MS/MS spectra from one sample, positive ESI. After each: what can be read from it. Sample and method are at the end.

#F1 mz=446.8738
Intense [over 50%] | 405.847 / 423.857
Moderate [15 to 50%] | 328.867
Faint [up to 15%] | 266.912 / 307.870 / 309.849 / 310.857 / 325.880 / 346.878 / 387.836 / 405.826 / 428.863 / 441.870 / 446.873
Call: Reads as inorganic or metal-containing ion. Observed at 758 s.

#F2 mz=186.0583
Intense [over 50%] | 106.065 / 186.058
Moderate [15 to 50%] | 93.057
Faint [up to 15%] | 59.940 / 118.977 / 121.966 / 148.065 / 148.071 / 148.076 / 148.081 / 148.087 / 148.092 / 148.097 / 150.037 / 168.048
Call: C8H12NO2S+; most likely C8H11NO2S as [M+H]+. No structure assigned. Likely class: Pyridines and derivatives. Observed at 758 s.
Peak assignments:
93.057 C6H7N+•
106.065 C7H8N+ (CH4O2S lost)
168.048 C8H10NOS+ (H2O lost)
186.058 C8H12NO2S+ (precursor)

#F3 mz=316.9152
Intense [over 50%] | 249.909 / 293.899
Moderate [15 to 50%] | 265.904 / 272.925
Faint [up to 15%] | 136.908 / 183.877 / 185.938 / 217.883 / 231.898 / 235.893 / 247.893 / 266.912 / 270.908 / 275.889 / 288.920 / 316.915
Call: Reads as inorganic or metal-containing ion. Observed at 758 s.

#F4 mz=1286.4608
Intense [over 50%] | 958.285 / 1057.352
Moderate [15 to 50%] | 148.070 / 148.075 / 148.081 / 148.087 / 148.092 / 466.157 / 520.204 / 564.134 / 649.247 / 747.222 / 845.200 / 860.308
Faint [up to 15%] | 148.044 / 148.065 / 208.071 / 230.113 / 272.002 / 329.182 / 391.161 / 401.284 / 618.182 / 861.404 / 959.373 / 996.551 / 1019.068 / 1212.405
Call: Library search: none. No formula scored well. Observed at 759 s.

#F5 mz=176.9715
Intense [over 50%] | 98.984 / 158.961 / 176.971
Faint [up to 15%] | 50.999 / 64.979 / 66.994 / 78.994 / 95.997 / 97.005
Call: [M+H]+ of CH6O6P2; best candidate, uncertain: Medronic acid, O=P(O)(O)CP(=O)(O)O. Likely class: Organic phosphonic acids and derivatives. Observed at 759 s.
Peak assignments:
97.005 CH6O3P+ (HPO3 lost)
158.961 CH5O5P2+ (H2O lost)
176.971 CH7O6P2+ (precursor)
Candidates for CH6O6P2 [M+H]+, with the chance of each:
65% Medronic acid, O=P(O)(O)CP(=O)(O)O
35% not listed

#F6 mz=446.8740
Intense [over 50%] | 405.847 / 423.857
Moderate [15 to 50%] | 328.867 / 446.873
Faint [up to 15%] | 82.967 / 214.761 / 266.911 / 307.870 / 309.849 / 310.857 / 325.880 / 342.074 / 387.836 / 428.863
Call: Reads as inorganic or metal-containing ion. Observed at 760 s.

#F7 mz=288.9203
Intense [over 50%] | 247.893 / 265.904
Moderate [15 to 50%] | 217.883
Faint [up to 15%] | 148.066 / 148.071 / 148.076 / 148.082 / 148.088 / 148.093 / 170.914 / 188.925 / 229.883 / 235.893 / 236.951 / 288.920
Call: Reads as inorganic or metal-containing ion. Observed at 761 s.

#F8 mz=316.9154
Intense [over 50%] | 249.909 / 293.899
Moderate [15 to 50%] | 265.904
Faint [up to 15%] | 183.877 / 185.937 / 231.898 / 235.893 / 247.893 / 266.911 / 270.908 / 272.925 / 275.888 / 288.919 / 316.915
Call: Reads as inorganic or metal-containing ion. Observed at 761 s.

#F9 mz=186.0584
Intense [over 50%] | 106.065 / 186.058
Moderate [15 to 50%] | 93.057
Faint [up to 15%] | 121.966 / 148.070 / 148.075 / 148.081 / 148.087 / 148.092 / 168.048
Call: C8H12NO2S+; most likely C8H11NO2S as [M+H]+. No structure assigned. Likely class: Pyridines and derivatives. Observed at 761 s.
Peak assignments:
93.057 C6H7N+•
106.065 C7H8N+ (CH4O2S lost)
168.048 C8H10NOS+ (H2O lost)
186.058 C8H12NO2S+ (precursor)

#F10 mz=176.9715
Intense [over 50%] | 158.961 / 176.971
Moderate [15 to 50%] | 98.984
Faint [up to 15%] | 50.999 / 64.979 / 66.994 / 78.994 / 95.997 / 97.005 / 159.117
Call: [M+H]+ of CH6O6P2; best candidate, uncertain: Medronic acid, O=P(O)(O)CP(=O)(O)O. Likely class: Organic phosphonic acids and derivatives. Observed at 761 s.
Peak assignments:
97.005 CH6O3P+ (HPO3 lost)
158.961 CH5O5P2+ (H2O lost)
176.971 CH7O6P2+ (precursor)
Candidates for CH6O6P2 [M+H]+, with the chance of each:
65% Medronic acid, O=P(O)(O)CP(=O)(O)O
35% not listed

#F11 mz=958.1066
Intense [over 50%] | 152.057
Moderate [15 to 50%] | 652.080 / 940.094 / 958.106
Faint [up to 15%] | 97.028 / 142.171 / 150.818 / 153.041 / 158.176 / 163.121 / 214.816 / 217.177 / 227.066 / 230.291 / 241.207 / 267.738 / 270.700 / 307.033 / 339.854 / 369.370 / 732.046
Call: C28H35N9O23P3+; most likely C28H35N9O23P3 as [M]+. No structure assigned. Observed at 763 s.
Peak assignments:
97.028 C5H5O2+
152.057 C5H6N5O+
153.041 C5H5N4O2+
940.094 C28H33N9O22P3+ (H2O lost)
958.106 C28H35N9O23P3+ (precursor)

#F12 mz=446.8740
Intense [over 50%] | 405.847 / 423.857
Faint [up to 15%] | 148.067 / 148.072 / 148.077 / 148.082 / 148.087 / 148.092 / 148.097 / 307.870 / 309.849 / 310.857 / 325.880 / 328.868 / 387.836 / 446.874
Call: Reads as inorganic or metal-containing ion. Observed at 763 s.

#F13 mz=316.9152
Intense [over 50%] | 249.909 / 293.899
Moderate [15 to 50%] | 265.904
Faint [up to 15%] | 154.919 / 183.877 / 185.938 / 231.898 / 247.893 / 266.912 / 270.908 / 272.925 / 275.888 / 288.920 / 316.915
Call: Reads as inorganic or metal-containing ion. Observed at 764 s.

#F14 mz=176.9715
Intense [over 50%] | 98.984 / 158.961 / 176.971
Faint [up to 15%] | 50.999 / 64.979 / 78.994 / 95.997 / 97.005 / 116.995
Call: [M+H]+ of CH6O6P2; best candidate, uncertain: Medronic acid, O=P(O)(O)CP(=O)(O)O. Likely class: Organic phosphonic acids and derivatives. Observed at 764 s.
Peak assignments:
97.005 CH6O3P+ (HPO3 lost)
158.961 CH5O5P2+ (H2O lost)
176.971 CH7O6P2+ (precursor)
Candidates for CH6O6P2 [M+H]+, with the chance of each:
65% Medronic acid, O=P(O)(O)CP(=O)(O)O
35% not listed

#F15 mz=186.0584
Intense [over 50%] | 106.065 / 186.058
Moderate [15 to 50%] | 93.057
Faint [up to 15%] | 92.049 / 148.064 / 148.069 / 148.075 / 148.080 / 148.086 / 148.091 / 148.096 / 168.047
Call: C8H12NO2S+; most likely C8H11NO2S as [M+H]+. No structure assigned. Likely class: Pyridines and derivatives. Observed at 764 s.
Peak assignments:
93.057 C6H7N+•
106.065 C7H8N+ (CH4O2S lost)
168.047 C8H10NOS+ (H2O lost)
186.058 C8H12NO2S+ (precursor)

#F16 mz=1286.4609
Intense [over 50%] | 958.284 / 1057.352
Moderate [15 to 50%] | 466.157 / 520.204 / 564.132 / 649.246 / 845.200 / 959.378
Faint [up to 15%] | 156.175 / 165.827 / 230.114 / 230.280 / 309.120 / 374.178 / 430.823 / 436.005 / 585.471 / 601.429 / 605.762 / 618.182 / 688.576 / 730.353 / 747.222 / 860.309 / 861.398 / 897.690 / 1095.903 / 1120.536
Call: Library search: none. No formula scored well. Observed at 765 s.

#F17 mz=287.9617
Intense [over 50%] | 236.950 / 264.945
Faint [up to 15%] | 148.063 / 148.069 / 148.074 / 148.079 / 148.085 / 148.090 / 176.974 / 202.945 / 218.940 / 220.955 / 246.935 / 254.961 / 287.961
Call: Reads as inorganic or metal-containing ion. Observed at 766 s.

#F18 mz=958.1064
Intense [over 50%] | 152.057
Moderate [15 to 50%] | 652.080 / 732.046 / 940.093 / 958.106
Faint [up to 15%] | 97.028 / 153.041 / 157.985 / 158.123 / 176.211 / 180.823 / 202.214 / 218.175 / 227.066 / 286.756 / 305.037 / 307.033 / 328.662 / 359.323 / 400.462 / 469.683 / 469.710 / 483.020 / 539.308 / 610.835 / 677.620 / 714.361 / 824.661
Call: C28H35N9O23P3+; most likely C28H35N9O23P3 as [M]+. No structure assigned. Observed at 766 s.
Peak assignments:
97.028 C5H5O2+
152.057 C5H6N5O+
153.041 C5H5N4O2+
157.985 CH5NO6P+
227.066 C9H11N2O5+
940.093 C28H33N9O22P3+ (H2O lost)
958.106 C28H35N9O23P3+ (precursor)

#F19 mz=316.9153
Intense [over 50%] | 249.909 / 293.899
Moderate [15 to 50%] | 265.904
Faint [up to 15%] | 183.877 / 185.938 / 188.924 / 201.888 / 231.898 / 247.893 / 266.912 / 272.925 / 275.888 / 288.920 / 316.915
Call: Reads as inorganic or metal-containing ion. Observed at 766 s.

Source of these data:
Sample origin: Escherichia coli
Instrument: Orbitrap Fusion Lumos
Preparation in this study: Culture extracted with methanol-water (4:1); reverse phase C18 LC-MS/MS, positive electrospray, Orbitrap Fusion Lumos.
Strain: BL21(DE3)
Treatment: cholic acid and deoxycholic acid
Method: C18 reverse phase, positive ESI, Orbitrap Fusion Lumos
Material: bacterial culture
Extract: methanol-water (4:1)
Genotype: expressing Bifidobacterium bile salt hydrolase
Bile acid set: unconjugated (CD)
Study: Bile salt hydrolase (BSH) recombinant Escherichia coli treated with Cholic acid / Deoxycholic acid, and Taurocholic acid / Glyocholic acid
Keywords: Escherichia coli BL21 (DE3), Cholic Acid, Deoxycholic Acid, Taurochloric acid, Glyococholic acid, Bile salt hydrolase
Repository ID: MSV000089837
